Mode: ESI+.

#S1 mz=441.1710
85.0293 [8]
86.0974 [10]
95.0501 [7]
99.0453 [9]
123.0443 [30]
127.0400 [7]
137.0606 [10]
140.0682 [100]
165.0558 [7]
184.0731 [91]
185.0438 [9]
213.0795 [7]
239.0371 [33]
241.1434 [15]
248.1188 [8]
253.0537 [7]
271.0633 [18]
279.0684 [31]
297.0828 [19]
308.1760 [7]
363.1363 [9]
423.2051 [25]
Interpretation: Low-mass fragments fit 123.0443 C7H7O2+. Retention time: 2.0 min.

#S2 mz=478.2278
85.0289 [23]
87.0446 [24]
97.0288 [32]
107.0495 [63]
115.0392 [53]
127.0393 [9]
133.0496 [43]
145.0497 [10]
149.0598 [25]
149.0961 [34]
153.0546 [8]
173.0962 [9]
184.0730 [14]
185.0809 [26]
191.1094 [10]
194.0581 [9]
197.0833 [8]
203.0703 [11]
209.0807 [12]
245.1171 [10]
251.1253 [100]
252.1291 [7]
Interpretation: Composition C21H36NO11+; not identified further. Likely class: Fatty Acyls. Retention time: 2.0 min.

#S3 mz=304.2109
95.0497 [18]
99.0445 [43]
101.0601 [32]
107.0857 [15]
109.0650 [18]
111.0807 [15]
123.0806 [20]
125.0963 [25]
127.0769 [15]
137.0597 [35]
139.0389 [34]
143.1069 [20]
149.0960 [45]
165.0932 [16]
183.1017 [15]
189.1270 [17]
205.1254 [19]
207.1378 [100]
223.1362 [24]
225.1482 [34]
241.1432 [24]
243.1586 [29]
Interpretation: Ion C15H30NO5+, likely [M+NH4]+ of C15H26O5; structure open. This scan alone may not settle the call. Retention time: 2.0 min.

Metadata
Listed for the study as a whole: Homo sapiens, environmental samples
Mass spectrometer: Orbitrap (Q-Exactive)
Study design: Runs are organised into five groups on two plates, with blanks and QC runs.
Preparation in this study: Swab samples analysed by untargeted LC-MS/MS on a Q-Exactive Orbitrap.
Material: swab
